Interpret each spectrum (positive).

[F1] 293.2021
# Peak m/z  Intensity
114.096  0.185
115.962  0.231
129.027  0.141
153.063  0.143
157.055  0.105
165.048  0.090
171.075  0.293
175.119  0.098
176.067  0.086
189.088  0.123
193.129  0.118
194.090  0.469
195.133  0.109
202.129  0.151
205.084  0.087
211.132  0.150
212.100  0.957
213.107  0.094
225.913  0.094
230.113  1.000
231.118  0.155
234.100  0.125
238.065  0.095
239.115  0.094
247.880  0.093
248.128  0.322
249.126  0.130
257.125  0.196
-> No formula scored well. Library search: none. Eluted at 4.3 min.

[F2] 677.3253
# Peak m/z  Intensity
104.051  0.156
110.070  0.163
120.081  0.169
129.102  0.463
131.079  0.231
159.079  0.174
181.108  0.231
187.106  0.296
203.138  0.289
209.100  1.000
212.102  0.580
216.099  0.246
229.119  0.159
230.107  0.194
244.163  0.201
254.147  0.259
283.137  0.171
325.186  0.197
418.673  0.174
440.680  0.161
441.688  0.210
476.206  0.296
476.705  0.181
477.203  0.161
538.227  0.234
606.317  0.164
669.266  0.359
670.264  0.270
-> Ion formula probably C35H45N6O8+. Another ion of the same compound would help confirm this. Estimated probability 0.60. Eluted at 4.6 min.
Fragment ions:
  110.070 C5H8N3+
  120.081 C8H10N+
  129.102 C6H13N2O+
  159.079 C11H11O+
  203.138 C9H19N2O3+
  209.100 C8H17O6+
  212.102 C9H14N3O3+
  476.206 C28H30NO6+
  606.317 C34H44N3O7+ (loss of CHN3O)

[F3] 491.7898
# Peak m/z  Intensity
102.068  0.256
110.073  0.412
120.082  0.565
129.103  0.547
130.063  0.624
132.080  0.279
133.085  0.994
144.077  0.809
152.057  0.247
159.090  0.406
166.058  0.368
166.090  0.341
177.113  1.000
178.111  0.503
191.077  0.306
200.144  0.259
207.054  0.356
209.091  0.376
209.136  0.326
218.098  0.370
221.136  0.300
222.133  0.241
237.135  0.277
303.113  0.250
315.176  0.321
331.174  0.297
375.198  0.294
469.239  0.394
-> Small ions: 132.080 C9H10N+, 129.103 C6H13N2O+. No formula scored well. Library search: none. Eluted at 4.7 min.

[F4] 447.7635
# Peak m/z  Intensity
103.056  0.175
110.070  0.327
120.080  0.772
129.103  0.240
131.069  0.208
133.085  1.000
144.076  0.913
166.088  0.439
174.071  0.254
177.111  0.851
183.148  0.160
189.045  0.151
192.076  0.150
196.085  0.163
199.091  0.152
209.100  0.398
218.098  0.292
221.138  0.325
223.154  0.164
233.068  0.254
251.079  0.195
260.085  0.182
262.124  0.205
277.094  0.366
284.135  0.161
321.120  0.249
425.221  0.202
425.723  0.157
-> Small ions: 129.103 C6H13N2O+. No formula scored well. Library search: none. Eluted at 4.5 min.

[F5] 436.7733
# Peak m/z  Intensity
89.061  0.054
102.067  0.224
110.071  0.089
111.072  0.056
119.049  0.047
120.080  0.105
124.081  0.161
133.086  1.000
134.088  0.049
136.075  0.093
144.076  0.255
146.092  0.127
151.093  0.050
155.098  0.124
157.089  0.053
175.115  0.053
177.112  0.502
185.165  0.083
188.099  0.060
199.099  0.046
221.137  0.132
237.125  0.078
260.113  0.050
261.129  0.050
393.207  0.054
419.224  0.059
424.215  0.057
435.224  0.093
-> Small ions: 120.080 C8H10N+, 89.061 C4H9O2+. No formula scored well. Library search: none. Eluted at 4.5 min.

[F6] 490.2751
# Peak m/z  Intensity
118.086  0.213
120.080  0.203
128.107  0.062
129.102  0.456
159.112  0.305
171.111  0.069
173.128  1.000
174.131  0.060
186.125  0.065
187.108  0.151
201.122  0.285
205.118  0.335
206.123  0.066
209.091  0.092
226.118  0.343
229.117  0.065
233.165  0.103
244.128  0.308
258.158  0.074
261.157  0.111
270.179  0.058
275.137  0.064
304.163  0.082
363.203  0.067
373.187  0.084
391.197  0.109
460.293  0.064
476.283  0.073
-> Small ions: 128.107 C7H14NO+, 118.086 C5H12NO2+. No formula scored well. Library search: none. Eluted at 4.8 min.

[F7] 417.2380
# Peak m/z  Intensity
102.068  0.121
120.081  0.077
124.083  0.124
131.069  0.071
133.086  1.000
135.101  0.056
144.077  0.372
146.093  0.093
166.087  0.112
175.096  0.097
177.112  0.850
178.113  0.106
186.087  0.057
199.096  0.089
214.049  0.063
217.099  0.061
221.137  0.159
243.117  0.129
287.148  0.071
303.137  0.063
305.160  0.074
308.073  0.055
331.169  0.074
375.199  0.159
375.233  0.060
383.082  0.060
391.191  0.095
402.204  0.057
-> Ion formula probably C23H33N2O5+. A better scan would help confirm this. Estimated probability 0.83. Eluted at 4.4 min.
Fragment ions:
  120.081 C8H10N+
  131.069 C6H11O3+
  135.101 C6H15O3+
  166.087 C9H12NO2+
  175.096 C8H15O4+
  199.096 C10H15O4+
  214.049 C12H8NO3+
  217.099 C17H13+
  303.137 C21H19O2+ (loss of C2H14N2O3)

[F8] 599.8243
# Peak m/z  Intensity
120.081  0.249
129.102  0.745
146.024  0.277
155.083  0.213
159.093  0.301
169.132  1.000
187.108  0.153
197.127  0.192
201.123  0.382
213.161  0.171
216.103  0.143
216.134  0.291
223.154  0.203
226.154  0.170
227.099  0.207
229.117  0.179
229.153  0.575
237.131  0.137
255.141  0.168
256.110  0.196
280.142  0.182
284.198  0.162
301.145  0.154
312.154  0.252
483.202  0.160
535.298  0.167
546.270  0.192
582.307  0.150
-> Small ions: 120.081 C8H10N+. No formula scored well. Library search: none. Eluted at 4.8 min.

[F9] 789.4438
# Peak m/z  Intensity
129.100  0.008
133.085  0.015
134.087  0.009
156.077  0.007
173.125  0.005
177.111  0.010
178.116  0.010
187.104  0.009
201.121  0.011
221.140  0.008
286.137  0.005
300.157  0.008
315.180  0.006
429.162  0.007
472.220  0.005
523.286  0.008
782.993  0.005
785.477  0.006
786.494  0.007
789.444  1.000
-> Ion formula probably C34H70NaO18+. Another ion of the same compound would help confirm this. Eluted at 4.4 min.

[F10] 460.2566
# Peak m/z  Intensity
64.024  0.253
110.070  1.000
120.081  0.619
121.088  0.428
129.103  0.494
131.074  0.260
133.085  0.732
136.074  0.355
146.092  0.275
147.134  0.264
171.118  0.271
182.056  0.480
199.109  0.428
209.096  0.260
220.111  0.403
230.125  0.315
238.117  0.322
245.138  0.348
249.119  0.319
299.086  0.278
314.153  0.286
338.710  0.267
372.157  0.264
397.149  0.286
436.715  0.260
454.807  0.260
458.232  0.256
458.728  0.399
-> Small ions: 129.103 C6H13N2O+, 120.081 C8H10N+. No formula scored well. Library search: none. Eluted at 4.5 min.

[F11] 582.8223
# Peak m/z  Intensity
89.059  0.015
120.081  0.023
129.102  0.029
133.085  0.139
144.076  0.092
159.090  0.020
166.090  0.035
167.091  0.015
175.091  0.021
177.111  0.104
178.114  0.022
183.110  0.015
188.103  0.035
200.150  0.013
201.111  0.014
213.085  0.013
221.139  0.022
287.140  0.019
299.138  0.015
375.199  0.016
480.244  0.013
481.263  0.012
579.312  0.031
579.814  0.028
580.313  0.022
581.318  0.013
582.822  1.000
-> Small ions: 120.081 C8H10N+, 89.059 C4H9O2+. No formula scored well. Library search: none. Eluted at 4.9 min.

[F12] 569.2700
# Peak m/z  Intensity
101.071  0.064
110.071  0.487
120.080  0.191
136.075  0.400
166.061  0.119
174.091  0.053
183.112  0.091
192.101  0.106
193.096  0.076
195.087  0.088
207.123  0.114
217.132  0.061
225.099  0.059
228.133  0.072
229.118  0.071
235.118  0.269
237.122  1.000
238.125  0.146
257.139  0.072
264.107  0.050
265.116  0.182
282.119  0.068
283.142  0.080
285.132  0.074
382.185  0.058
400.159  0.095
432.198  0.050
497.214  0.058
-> Small ions: 120.080 C8H10N+, 101.071 C4H9N2O+. No formula scored well. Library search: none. Eluted at 4.5 min.

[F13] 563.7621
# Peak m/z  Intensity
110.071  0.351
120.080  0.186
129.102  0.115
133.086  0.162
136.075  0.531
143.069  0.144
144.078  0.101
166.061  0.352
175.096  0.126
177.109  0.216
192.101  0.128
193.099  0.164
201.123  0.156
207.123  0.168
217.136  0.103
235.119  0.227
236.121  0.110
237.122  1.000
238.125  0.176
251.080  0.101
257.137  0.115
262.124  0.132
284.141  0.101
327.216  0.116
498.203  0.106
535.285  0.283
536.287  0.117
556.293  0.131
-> Small ions: 120.080 C8H10N+. No formula scored well. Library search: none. Eluted at 4.8 min.

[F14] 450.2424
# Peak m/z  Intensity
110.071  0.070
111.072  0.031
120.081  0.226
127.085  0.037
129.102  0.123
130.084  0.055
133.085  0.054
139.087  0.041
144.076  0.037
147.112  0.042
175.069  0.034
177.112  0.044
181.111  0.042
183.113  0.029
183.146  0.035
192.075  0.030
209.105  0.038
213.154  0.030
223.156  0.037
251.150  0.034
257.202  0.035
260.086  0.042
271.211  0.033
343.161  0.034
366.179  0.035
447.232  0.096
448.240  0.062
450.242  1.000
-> Small ions: 139.087 C7H11N2O+, 120.081 C8H10N+. No formula scored well. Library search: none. Eluted at 4.5 min.

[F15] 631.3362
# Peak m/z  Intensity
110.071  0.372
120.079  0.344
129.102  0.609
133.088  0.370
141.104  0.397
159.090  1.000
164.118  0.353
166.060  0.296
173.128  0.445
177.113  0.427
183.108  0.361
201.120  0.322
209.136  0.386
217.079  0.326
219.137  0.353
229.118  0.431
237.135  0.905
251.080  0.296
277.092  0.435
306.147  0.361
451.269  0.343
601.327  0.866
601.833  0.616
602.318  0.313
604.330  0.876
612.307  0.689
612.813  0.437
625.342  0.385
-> Mass differences fit CH2O to 601.327, C6H12O6 to 451.269. No formula scored well. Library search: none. Eluted at 5.0 min.

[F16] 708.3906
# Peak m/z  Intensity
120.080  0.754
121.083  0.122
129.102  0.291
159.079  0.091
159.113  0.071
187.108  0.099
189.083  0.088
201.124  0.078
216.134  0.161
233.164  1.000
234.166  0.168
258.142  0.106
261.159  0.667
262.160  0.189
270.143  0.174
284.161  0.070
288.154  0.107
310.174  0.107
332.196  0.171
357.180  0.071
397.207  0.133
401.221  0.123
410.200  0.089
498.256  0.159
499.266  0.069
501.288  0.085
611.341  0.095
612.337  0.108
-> Small ions: 120.080 C8H10N+. No formula scored well. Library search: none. Eluted at 4.8 min.

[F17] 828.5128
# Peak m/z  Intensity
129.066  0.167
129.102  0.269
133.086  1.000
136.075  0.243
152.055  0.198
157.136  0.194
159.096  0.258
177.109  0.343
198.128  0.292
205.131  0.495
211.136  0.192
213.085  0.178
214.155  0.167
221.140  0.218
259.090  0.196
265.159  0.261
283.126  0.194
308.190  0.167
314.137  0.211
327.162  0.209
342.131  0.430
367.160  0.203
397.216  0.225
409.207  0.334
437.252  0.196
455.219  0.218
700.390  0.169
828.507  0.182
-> Ion formula probably C36H78NO19+. Estimated probability 0.53. Eluted at 4.5 min.
Fragment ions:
  133.086 C6H13O3+
  152.055 C4H10NO5+
  198.128 C14H16N+
  265.159 C19H21O+
  314.137 C18H20NO4+
  327.162 C13H27O9+
  342.131 C19H20NO5+
  367.160 C15H27O10+
  397.216 C28H29O2+
  409.207 C18H33O10+
  437.252 C24H37O7+
  455.219 C30H31O4+
  828.507 C36H78NO19+ precursor

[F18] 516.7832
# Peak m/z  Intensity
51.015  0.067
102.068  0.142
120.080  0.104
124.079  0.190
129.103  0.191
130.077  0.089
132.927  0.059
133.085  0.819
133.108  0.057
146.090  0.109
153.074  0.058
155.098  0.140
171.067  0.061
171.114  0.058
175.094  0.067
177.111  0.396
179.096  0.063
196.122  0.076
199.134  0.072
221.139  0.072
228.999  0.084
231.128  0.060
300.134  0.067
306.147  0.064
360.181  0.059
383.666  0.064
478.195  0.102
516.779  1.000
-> Small ions: 146.090 C5H12N3O2+, 129.103 C6H13N2O+. No formula scored well. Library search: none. Eluted at 4.8 min.

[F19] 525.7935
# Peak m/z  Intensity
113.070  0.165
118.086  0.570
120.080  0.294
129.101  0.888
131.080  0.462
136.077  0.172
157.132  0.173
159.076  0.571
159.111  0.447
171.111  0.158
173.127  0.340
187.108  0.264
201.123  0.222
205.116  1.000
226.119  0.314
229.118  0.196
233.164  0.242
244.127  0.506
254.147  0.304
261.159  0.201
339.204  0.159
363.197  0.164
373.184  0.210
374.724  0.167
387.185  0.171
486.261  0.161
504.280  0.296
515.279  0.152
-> Small ions: 131.080 C5H11N2O2+, 118.086 C5H12NO2+. No formula scored well. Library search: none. Eluted at 4.9 min.

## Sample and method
Organism or sample type: Homo sapiens
Instrument: maXis
Material: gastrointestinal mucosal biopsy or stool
Method: aqueous extract, maXis
Study: Human dataset
